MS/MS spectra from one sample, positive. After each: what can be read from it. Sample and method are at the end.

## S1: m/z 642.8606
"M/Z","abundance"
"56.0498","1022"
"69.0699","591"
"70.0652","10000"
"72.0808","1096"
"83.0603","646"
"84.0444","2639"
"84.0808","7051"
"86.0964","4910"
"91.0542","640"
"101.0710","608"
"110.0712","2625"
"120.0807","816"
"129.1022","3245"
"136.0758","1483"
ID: Low-mass fragments fit 136.0758 C8H10NO+, 129.1022 C6H13N2O+, 120.0807 C8H10N+, 110.0712 C5H8N3+, 101.0710 C4H9N2O+, 91.0542 C7H7+, 86.0964 C5H12N+, 84.0808 C5H10N+, 84.0444 C4H6NO+, 83.0603 C4H7N2+, 72.0808 C4H10N+, 70.0652 C4H8N+, 69.0699 C5H9+, 56.0498 C3H6N+. Commonly read as 110.0712 (histidine immonium), 86.0964 (leucine or isoleucine immonium), 84.0808 (lysine or pipecolate immonium), though other structures fit. Formula: undetermined. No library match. Observed at 6.1 min.

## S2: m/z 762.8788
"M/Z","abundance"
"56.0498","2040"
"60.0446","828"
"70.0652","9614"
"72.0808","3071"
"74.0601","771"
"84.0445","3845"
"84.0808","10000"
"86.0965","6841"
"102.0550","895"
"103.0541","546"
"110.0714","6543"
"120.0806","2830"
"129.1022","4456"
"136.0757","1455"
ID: Low-mass fragments fit 136.0757 C8H10NO+, 129.1022 C6H13N2O+, 120.0806 C8H10N+, 110.0714 C5H8N3+, 103.0541 C8H7+, 102.0550 C4H8NO2+, 86.0965 C5H12N+, 84.0808 C5H10N+, 84.0445 C4H6NO+, 74.0601 C3H8NO+, 72.0808 C4H10N+, 70.0652 C4H8N+, 60.0446 C2H6NO+, 56.0498 C3H6N+. Commonly read as 120.0806 (phenylalanine immonium), 110.0714 (histidine immonium), 86.0965 (leucine or isoleucine immonium), though other structures fit. Formula: undetermined. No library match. Observed at 6.3 min.

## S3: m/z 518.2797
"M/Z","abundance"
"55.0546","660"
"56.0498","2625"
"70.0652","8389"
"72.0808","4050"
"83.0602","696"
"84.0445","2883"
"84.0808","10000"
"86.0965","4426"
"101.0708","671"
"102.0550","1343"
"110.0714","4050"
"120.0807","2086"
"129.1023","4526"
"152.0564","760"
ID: Low-mass fragments fit 129.1023 C6H13N2O+, 120.0807 C8H10N+, 110.0714 C5H8N3+, 102.0550 C4H8NO2+, 101.0708 C4H9N2O+, 86.0965 C5H12N+, 84.0808 C5H10N+, 84.0445 C4H6NO+, 83.0602 C4H7N2+, 72.0808 C4H10N+, 70.0652 C4H8N+, 56.0498 C3H6N+, 55.0546 C4H7+. Commonly read as 120.0807 (phenylalanine immonium), 110.0714 (histidine immonium), 86.0965 (leucine or isoleucine immonium), though other structures fit. Tentative formulas, best first: C34H36N3O2+, score 0.26; C26H40N5O4S+, score 0.17. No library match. Observed at 6.1 min.

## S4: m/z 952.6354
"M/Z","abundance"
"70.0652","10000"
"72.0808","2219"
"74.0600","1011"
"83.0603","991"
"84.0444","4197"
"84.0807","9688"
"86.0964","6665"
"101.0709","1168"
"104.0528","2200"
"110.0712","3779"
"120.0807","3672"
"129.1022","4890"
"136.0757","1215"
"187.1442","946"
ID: Low-mass fragments fit 136.0757 C8H10NO+, 129.1022 C6H13N2O+, 120.0807 C8H10N+, 110.0712 C5H8N3+, 101.0709 C4H9N2O+, 86.0964 C5H12N+, 84.0807 C5H10N+, 84.0444 C4H6NO+, 83.0603 C4H7N2+, 74.0600 C3H8NO+, 72.0808 C4H10N+, 70.0652 C4H8N+. Commonly read as 120.0807 (phenylalanine immonium), 110.0712 (histidine immonium), 86.0964 (leucine or isoleucine immonium), though other structures fit. Formula: undetermined. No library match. Observed at 6.0 min.

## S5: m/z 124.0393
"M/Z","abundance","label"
"53.0390","61",""
"68.0496","103","C4H6N+"
"78.0339","289","C5H4N+"
"79.0542","70",""
"80.0495","1247","C5H6N+"
"81.0528","727",""
"83.0603","71",""
"96.0444","2042","C5H6NO+"
"96.0805","113",""
"97.0476","206",""
"107.0322","73",""
"112.0399","76",""
"124.0393","10000","C6H6NO2+ (precursor)"
ID: Tentatively nicotinic acid, O=C(O)c1cccnc1 or a related isomer (C6H5NO2, [M+H]+). Confidence 0.68. Observed at 6.5 min.
Possible structures for C6H5NO2 [M+H]+ (probability): 0.44 nicotinic acid, O=C(O)c1cccnc1; 0.56 other

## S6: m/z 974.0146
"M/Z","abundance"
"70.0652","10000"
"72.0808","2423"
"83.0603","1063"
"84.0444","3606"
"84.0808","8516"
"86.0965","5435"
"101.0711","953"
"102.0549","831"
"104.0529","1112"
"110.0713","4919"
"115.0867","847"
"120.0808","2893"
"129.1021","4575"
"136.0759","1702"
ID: Low-mass fragments fit 136.0759 C8H10NO+, 129.1021 C6H13N2O+, 120.0808 C8H10N+, 115.0867 C5H11N2O+, 110.0713 C5H8N3+, 102.0549 C4H8NO2+, 101.0711 C4H9N2O+, 86.0965 C5H12N+, 84.0808 C5H10N+, 84.0444 C4H6NO+, 83.0603 C4H7N2+, 72.0808 C4H10N+, 70.0652 C4H8N+. Commonly read as 136.0759 (tyrosine immonium), 120.0808 (phenylalanine immonium), 110.0713 (histidine immonium), though other structures fit. Formula: undetermined. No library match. Observed at 6.2 min.

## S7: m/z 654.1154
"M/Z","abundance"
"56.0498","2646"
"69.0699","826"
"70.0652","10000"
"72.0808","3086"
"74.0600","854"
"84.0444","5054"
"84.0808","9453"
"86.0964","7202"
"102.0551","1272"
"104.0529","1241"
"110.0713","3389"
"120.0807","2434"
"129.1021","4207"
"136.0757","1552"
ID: Low-mass fragments fit 136.0757 C8H10NO+, 129.1021 C6H13N2O+, 120.0807 C8H10N+, 110.0713 C5H8N3+, 102.0551 C4H8NO2+, 86.0964 C5H12N+, 84.0808 C5H10N+, 84.0444 C4H6NO+, 74.0600 C3H8NO+, 72.0808 C4H10N+, 70.0652 C4H8N+, 69.0699 C5H9+, 56.0498 C3H6N+. Commonly read as 136.0757 (tyrosine immonium), 120.0807 (phenylalanine immonium), 110.0713 (histidine immonium), though other structures fit. Formula: undetermined. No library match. Observed at 6.1 min.

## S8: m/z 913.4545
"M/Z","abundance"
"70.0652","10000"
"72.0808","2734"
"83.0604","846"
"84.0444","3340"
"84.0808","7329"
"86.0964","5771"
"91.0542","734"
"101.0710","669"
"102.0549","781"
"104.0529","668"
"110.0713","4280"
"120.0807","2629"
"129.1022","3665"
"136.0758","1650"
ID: Low-mass fragments fit 136.0758 C8H10NO+, 129.1022 C6H13N2O+, 120.0807 C8H10N+, 110.0713 C5H8N3+, 102.0549 C4H8NO2+, 101.0710 C4H9N2O+, 91.0542 C7H7+, 86.0964 C5H12N+, 84.0808 C5H10N+, 84.0444 C4H6NO+, 83.0604 C4H7N2+, 72.0808 C4H10N+, 70.0652 C4H8N+. Commonly read as 136.0758 (tyrosine immonium), 120.0807 (phenylalanine immonium), 110.0713 (histidine immonium), though other structures fit. Formula: undetermined. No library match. Observed at 6.0 min.

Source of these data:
Species: Mus musculus
Acquired on: Q Exactive
Material: small intestine tissue
Time: 89 days post infection
Setting: jejunum
Health: healthy
Treatment: uninfected control
Method: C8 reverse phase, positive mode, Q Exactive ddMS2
Distance from anus: 35 cm
Dataset: Mice GIMap Small-Intestine Positive
